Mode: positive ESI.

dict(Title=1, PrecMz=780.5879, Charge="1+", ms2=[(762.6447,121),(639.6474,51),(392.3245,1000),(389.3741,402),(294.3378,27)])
Best ion formula, uncertain: C45H83NO7P+. Much of the strong signal is not assigned to this ion. RT 60.6 min.

dict(Title=2, PrecMz=794.6011, Charge="1+", ms2=[(794.6060,126,"precursor"),(736.5338,111),(735.5309,933,"C41H77NaO7P+ (loss of C3H9N)"),(611.5388,196),(590.5607,22),(589.5562,217),(307.3001,277,"C21H39O+"),(279.2685,52,"C19H35O+"),(184.0736,471),(149.1328,22),(146.9821,1000,"C2H5NaO4P+"),(135.1171,48,"C10H15+"),(123.1171,22),(121.1014,47,"C9H13+"),(109.1012,37),(107.0856,23),(97.1011,34),(97.0647,30),(95.0854,49,"C7H11+")])
Tentatively the lipid PC O-36:2 (C44H86NO7P, [M+Na]+). RT 60.6 min.

dict(Title=3, PrecMz=806.6016, ms2=[(763.5539,25),(762.5488,56),(665.5854,42),(421.3275,42),(420.3245,31),(418.3087,38),(417.3368,26),(415.3212,1000,"C27H43O3+"),(392.2927,185,"C20H43NO4P+"),(389.3054,209,"C25H41O3+"),(387.2806,111),(386.2777,190),(385.2740,99,"C25H37O3+"),(294.3160,43,"C20H40N+"),(185.0771,87),(184.0735,826,"C5H15NO4P+"),(133.1015,25),(121.1013,31),(119.0855,23),(107.0855,25),(95.0854,36),(93.0697,28)])
Best ion formula, uncertain: C47H85NO7P+. This scan alone may not settle the call. RT 60.7 min.

dict(Title=4, PrecMz=770.6007, ms2=[(770.6033,277,"precursor"),(711.5302,1000,"C39H77NaO7P+ (loss of C3H9N)"),(587.5383,99),(565.5560,327,"C37H73O3+"),(184.0735,227),(146.9820,174,"C2H5NaO4P+")])
Best ion formula, uncertain: C42H86NNaO7P+. Likely class: Glycerophospholipids. RT 60.8 min.

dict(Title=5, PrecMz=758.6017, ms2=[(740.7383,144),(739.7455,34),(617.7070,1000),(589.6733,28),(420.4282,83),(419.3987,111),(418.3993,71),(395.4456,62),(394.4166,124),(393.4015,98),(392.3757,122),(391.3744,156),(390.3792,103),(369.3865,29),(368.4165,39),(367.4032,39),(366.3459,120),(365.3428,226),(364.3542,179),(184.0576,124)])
Best ion formula, uncertain: C43H85NO7P+. This scan alone may not settle the call. Much of the strong signal is not assigned to this ion. RT 61.0 min.

dict(Title=6, PrecMz=822.6361, ms2=[(822.6375,107,"precursor"),(763.5609,173),(639.5697,33),(617.5866,51,"C41H77O3+"),(184.0734,1000,"C5H15NO4P+"),(146.9821,34)])
Likely the lipid PC O-40:5 (C48H88NO7P, [M+H]+). This scan alone may not settle the call. RT 61.0 min.

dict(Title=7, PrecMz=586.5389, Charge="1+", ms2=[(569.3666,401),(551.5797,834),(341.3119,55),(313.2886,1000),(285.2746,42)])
Likely formula C35H68O5 ([M+NH4]+, ion C35H72NO5+). Much of the strong signal is not assigned to this ion. RT 61.1 min.

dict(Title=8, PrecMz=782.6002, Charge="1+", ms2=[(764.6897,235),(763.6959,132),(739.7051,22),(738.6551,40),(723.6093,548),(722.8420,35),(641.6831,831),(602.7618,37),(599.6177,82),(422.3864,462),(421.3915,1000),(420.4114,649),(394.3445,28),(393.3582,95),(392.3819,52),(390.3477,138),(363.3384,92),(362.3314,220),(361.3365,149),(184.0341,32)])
Best ion formula, uncertain: C45H85NO7P+. This scan alone may not settle the call. Much of the strong signal is not assigned to this ion. RT 61.1 min.

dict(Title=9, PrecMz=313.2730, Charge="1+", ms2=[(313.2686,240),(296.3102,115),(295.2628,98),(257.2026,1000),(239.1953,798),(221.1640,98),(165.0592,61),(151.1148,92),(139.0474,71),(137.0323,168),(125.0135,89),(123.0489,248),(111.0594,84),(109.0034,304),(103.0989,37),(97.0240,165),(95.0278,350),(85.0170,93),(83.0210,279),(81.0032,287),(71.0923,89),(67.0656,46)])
Composition C19H37O3+; not identified further. This scan alone may not settle the call. Much of the strong signal is not assigned to this ion. RT 61.1 min.

dict(Title=10, PrecMz=282.2781, Charge="1+", ms2=[(282.2795,1000,"precursor"),(265.2530,315,"C18H33O+ (loss of NH3)"),(247.2425,349,"C18H31+ (loss of H2O + NH3)"),(177.1640,49),(170.1542,42,"C10H20NO+"),(163.1484,65),(156.1386,53,"C9H18NO+"),(149.1327,105,"C11H17+"),(142.1230,57,"C8H16NO+"),(139.1120,51,"C9H15O+"),(135.1170,109,"C10H15+"),(128.1072,85,"C7H14NO+"),(125.0962,45,"C8H13O+"),(123.1169,49,"C9H15+"),(121.1013,73,"C9H13+"),(114.0914,100,"C6H12NO+"),(111.1169,95,"C8H15+"),(111.0805,45,"C7H11O+"),(109.1012,72,"C8H13+"),(100.0756,54,"C5H10NO+"),(97.1011,126,"C7H13+"),(95.0854,84,"C7H11+")])
Tentatively the lipid FA 18:1 amide (C18H35NO, [M+H]+). RT 61.2 min.

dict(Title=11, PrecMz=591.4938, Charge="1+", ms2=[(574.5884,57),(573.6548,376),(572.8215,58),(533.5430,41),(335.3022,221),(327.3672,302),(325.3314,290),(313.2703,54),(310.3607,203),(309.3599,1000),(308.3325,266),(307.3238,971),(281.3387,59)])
Composition C35H68NaO5+; not identified further. This scan alone may not settle the call. RT 61.2 min.

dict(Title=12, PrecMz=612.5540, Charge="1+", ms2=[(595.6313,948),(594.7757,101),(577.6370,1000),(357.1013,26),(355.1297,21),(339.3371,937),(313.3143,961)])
Best ion formula, uncertain: C37H74NO5+. This scan alone may not settle the call. Much of the strong signal is not assigned to this ion. RT 61.2 min.

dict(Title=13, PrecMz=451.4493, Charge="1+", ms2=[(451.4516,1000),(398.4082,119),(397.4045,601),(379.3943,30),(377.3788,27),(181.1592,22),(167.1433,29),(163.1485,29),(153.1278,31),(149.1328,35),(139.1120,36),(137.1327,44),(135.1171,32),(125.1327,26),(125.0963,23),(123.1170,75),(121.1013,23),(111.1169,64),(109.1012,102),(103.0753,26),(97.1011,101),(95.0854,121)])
Tentative formulas, best first: C30H59O2+ (93% of fragment height). If C30H59O2+: peaks explained: 397.4045 C26H53O2+, 379.3943 C26H51O+, 377.3788 C26H49O+, 167.1433 C11H19O+, 163.1485 C12H19+, 153.1278 C10H17O+, 149.1328 C11H17+, 139.1120 C9H15O+, 137.1327 C10H17+, 135.1171 C10H15+, 125.1327 C9H17+, 123.1170 C9H15+, 111.1169 C8H15+, 109.1012 C8H13+, 103.0753 C5H11O2+, 97.1011 C7H13+, 95.0854 C7H11+. RT 61.3 min.

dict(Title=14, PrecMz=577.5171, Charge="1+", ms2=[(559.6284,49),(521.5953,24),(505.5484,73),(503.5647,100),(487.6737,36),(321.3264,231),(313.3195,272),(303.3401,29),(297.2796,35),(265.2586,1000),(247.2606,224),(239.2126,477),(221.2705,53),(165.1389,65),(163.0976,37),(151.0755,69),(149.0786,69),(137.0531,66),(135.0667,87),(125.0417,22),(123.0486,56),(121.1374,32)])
Best ion formula, uncertain: C37H69O4+. This scan alone may not settle the call. RT 61.3 min.

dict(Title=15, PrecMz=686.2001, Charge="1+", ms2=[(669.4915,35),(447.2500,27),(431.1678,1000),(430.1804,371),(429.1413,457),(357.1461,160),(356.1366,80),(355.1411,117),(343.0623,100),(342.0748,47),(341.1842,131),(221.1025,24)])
Likely siloxane background ion. This scan alone may not settle the call. RT 61.3 min.

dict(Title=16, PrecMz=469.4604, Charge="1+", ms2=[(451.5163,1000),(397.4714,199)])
Best ion formula, uncertain: C30H61O3+. This scan alone may not settle the call. Much of the strong signal is not assigned to this ion. RT 61.3 min.

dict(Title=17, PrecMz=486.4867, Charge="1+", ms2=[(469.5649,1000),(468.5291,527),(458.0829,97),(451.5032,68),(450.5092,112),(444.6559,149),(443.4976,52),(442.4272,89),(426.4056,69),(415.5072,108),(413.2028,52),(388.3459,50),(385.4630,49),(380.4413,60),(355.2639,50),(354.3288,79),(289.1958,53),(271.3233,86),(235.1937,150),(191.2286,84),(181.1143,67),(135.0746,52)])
Best ion formula, uncertain: C30H64NO3+. This scan alone may not settle the call. RT 61.3 min.

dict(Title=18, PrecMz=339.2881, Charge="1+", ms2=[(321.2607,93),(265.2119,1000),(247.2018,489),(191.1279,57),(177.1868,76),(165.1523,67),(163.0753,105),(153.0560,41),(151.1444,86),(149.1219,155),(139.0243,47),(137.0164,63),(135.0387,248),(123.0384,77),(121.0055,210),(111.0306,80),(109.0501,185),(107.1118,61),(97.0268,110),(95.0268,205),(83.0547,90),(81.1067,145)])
Composition C21H39O3+; not identified further. This scan alone may not settle the call. Much of the strong signal is not assigned to this ion. RT 61.4 min.

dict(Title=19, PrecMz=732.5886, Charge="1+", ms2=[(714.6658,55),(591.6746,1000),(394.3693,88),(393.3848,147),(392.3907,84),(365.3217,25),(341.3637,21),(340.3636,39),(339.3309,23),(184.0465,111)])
Best ion formula, uncertain: C41H83NO7P+. This scan alone may not settle the call. Much of the strong signal is not assigned to this ion. RT 61.5 min.

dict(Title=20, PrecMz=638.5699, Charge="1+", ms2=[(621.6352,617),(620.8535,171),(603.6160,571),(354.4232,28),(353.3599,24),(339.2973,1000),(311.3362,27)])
Best ion formula, uncertain: C39H76NO5+. This scan alone may not settle the call. Much of the strong signal is not assigned to this ion. RT 61.6 min.

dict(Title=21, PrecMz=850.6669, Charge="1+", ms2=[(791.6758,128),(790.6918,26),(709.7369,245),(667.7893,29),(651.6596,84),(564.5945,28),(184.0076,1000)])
Best ion formula, uncertain: C50H93NO7P+. This scan alone may not settle the call. RT 61.6 min.

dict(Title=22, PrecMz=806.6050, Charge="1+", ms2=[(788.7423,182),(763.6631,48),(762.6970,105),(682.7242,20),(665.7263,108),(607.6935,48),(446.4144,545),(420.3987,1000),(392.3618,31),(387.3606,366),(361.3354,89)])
Best ion formula, uncertain: C47H85NO7P+. RT 61.8 min.

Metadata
Sample origin: Homo sapiens
Instrument: LTQ Orbitrap Velos
Treatment: MERS-CoV expressing RFP infection
Material: Calu-3 2B4 cells
Method: lipidomics, positive mode
Time: 3 hours
Study: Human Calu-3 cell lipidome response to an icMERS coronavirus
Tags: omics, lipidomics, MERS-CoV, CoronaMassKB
